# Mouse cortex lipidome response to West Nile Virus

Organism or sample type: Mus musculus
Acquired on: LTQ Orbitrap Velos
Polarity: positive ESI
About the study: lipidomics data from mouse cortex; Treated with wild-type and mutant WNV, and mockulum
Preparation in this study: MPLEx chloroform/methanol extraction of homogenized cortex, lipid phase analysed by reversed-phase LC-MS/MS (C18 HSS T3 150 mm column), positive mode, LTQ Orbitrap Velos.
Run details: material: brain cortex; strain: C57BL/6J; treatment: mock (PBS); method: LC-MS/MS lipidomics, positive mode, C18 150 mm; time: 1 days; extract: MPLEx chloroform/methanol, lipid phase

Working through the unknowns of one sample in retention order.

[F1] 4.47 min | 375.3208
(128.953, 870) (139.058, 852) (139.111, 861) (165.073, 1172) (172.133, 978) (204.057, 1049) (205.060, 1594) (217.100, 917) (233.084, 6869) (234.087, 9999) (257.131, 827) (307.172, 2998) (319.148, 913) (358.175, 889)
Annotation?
No confident match or formula.

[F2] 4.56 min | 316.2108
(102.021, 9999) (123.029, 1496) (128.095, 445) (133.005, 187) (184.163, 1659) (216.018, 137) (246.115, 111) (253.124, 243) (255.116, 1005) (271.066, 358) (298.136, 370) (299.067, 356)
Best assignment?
Ion formula C16H30NO5+; adduct and structure open. A better scan would help confirm this. Much of the strong signal is not assigned to this ion.

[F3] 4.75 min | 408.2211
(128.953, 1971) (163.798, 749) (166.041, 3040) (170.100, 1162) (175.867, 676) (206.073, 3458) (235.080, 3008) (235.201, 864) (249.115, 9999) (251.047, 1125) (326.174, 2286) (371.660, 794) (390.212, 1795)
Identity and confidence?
Precursor loses H2O to 390.212. Formula candidates: C19H38NO4S2+ 0.16.

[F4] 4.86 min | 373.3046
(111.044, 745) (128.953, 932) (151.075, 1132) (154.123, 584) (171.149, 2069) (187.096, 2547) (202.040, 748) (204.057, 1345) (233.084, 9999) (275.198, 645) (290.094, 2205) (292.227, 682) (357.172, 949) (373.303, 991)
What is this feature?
Low-mass fragments fit 171.149 C9H19N2O+, 154.123 C9H16NO+, 111.044 C6H7O2+.

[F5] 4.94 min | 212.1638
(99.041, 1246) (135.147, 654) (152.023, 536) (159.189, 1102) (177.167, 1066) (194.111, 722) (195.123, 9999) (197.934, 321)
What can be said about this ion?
Best ion formula, uncertain: C12H22NO2+. Much of the strong signal is not assigned to this ion.

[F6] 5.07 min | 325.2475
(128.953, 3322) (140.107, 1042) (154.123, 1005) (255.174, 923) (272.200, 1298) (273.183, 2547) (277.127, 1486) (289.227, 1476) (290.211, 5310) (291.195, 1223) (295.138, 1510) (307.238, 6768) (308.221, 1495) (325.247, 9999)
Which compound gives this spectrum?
Precursor loses NH3 to 308.221, H2O to 307.238, H2O + NH3 to 290.211, 2 H2O to 289.227. Low-mass fragments fit 154.123 C9H16NO+, 140.107 C8H14NO+.

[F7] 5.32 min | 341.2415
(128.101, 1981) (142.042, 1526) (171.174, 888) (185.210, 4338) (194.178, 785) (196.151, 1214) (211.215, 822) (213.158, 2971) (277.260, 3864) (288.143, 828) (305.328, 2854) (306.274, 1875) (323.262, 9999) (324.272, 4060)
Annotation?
Ion formula C18H33N2O4+; adduct and structure open. A better scan would help confirm this. Much of the strong signal is not assigned to this ion.

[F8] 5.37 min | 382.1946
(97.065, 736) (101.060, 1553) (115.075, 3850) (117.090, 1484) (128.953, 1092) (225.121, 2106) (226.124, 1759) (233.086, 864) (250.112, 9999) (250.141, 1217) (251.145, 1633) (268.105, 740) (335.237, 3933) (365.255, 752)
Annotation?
Low-mass fragments fit 101.060 C5H9O2+, 97.065 C6H9O+.

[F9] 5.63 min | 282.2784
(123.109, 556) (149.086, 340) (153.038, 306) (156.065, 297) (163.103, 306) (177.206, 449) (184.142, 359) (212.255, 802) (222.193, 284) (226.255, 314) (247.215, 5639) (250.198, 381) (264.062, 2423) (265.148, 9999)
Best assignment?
Ion formula C18H36NO+; adduct and structure open. A better scan would help confirm this. Much of the strong signal is not assigned to this ion.

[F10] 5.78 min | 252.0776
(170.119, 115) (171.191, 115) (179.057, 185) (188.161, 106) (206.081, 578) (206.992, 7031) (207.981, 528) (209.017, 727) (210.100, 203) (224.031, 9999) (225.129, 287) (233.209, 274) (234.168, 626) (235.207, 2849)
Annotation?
Ion formula C13H15ClNO2+; adduct and structure open. A better scan would help confirm this. Much of the strong signal is not assigned to this ion.

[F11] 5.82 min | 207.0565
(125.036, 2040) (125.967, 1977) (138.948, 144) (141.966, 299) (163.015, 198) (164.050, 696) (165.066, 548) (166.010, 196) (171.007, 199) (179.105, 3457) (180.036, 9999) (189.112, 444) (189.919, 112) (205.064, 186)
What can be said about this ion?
Ion formula C12H12ClO+; adduct and structure open. A better scan would help confirm this. Much of the strong signal is not assigned to this ion.

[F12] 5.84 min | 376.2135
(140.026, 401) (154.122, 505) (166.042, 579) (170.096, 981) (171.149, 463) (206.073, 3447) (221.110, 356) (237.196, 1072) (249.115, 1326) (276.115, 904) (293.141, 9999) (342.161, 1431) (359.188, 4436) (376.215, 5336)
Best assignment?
Ion C21H31ClN3O+, likely [M+H]+ of C21H30ClN3O; structure open.
Peak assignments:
140.026 C7H7ClN+
154.122 C9H16NO+
166.042 C9H9ClN+
170.096 C12H12N+
171.149 C9H19N2O+
206.073 C12H13ClN+
237.196 C14H25N2O+
249.115 C14H18ClN2+
276.115 C16H19ClNO+
293.141 C16H22ClN2O+ (C5H9N lost)
359.188 C21H28ClN2O+ (NH3 lost)
376.215 precursor

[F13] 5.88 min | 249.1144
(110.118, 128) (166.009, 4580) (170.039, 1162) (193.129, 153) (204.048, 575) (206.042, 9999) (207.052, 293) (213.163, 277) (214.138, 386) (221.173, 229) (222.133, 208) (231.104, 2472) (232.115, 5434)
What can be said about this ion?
Ion formula C14H18ClN2+; adduct and structure open. A better scan would help confirm this. Much of the strong signal is not assigned to this ion.

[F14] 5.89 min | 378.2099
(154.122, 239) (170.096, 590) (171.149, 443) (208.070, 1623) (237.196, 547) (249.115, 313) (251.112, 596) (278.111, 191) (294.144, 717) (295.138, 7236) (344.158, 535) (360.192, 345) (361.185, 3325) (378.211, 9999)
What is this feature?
Precursor loses NH3 to 361.185. Low-mass fragments fit 170.096 C12H12N+.

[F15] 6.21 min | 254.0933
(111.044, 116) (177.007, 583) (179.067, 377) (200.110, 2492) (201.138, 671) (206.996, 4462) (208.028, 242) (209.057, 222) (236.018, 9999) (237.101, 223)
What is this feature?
Ion formula C13H17ClNO2+; adduct and structure open. A better scan would help confirm this. Much of the strong signal is not assigned to this ion.
